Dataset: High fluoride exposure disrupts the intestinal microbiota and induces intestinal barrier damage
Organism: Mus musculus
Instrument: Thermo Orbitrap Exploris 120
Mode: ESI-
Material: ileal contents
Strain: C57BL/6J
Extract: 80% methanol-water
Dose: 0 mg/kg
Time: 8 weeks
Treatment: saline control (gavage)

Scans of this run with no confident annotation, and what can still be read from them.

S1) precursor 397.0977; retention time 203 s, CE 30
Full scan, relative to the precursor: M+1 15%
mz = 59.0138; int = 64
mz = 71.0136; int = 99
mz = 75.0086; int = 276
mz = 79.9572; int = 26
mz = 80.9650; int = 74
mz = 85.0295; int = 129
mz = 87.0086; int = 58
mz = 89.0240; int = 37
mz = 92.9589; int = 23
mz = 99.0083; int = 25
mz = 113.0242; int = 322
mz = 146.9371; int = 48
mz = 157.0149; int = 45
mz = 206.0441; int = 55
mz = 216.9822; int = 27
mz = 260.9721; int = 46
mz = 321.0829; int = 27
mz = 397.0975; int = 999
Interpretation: Best ion formula, uncertain: C14H21O13-. Estimated probability 0.66.

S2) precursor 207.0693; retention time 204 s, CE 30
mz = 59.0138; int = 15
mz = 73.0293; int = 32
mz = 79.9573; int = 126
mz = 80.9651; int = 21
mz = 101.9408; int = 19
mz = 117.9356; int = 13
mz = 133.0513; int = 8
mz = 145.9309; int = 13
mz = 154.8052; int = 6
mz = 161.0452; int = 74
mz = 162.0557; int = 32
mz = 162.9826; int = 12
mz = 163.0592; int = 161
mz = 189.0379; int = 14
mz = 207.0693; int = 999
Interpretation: Fragment formulas: 133.0513 C5H9O4-, 80.9651 HO3S-, 73.0293 C3H5O2-, 59.0138 C2H3O2-. Ion C8H15O4S-, likely [M-H]- of C8H16O4S; structure open. The spectrum may be mixed.

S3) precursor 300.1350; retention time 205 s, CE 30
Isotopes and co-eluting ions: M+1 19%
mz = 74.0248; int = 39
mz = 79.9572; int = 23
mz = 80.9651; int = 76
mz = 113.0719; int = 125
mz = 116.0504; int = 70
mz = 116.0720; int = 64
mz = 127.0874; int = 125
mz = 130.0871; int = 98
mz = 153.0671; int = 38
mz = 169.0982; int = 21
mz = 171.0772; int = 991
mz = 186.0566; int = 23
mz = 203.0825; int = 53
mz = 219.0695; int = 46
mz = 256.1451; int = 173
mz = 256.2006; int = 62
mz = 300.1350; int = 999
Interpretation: Mass differences fit CO2 to 256.1451. [M-H]- of C16H19N3O3; a weak lead is prolyltryptophan, O=C(O)C(Cc1c[nH]c2ccccc12)NC(=O)C1CCCN1 or something close to it. Estimated probability 0.67.
Ranked candidates for C16H19N3O3 [M-H]-: prolyltryptophan, O=C(O)C(Cc1c[nH]c2ccccc12)NC(=O)C1CCCN1 0.67; none of these 0.33

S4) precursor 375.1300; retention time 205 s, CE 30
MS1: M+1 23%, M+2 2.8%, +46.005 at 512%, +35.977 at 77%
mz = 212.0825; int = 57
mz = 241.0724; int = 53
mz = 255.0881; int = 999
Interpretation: Fragments: 255.0881 C13H11N4O2-, 241.0724 C12H9N4O2-, 212.0825 C12H10N3O-. [M-H]- of C17H20N4O6, probably Riboflavin, Cc1cc2nc3c(=O)[nH]c(=O)nc-3n(CC(O)C(O)C(O)CO)c2cc1C. Class: Pteridines and derivatives. Estimated probability 0.79.
Ranked candidates for C17H20N4O6 [M-H]-: Riboflavin, Cc1cc2nc3c(=O)[nH]c(=O)nc-3n(CC(O)C(O)C(O)CO)c2cc1C 0.79; Cc1cc(CC(O)C(O)C(O)CO)c2nc3[nH]c(=O)[nH]c(=O)c3nc2c1C 0.07; Cc1cc2nc(-c3nnco3)c(=O)n(CC(O)C(O)C(O)CO)c2cc1C 0.04; none of these 0.10

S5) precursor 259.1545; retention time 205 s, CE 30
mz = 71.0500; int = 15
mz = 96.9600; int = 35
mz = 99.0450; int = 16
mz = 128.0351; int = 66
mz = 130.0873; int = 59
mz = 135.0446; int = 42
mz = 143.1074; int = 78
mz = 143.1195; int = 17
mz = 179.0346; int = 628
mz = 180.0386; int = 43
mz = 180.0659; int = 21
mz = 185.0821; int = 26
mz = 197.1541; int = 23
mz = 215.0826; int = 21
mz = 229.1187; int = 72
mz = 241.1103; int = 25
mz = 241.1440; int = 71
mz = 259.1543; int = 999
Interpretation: Ion C13H23O5-, likely [M-H]- of C13H24O5; structure open. The spectrum may be mixed.

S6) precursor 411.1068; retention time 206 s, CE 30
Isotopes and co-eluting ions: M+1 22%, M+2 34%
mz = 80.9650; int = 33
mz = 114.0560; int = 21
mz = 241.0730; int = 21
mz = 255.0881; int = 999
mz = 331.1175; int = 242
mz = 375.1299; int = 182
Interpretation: Mass differences fit HCl to 375.1299. [M+Cl]- of C17H20N4O6, probably Riboflavin, Cc1cc2nc3c(=O)[nH]c(=O)nc-3n(CC(O)C(O)C(O)CO)c2cc1C. Estimated probability 0.73.
Ranked candidates for C17H20N4O6 [M+Cl]-: Riboflavin, Cc1cc2nc3c(=O)[nH]c(=O)nc-3n(CC(O)C(O)C(O)CO)c2cc1C 0.73; Cc1cc2nc(-c3nnco3)c(=O)n(CC(O)C(O)C(O)CO)c2cc1C 0.07; Cc1cc(CC(O)C(O)C(O)CO)c2nc3[nH]c(=O)[nH]c(=O)c3nc2c1C 0.05; Cc1cc2nc3[nH]c(=O)n(CC(O)C(O)C(O)CO)c(=O)c3nc2cc1C 0.05; Cc1cccc2c1nc1c(=O)n(C)c(=O)nc-1n2CC(O)C(O)C(O)CO 0.04; none of these 0.06

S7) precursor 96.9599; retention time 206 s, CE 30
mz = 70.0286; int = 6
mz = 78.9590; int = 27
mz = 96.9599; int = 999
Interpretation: Composition HO4S-; not identified further. May be an in-source fragment.

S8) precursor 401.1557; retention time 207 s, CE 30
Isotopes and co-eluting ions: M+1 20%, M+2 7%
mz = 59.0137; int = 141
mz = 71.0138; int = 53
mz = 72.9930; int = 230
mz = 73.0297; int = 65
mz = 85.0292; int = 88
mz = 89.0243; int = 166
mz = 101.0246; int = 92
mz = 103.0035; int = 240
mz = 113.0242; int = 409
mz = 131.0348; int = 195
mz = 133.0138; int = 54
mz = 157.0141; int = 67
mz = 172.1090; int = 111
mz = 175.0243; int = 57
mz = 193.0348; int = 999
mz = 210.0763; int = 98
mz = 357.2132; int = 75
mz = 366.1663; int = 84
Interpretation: Candidate ion formulas, none certain: C17H25N2O9- (85% of fragment height). The first would be C17H26N2O9 as [M-H]-. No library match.
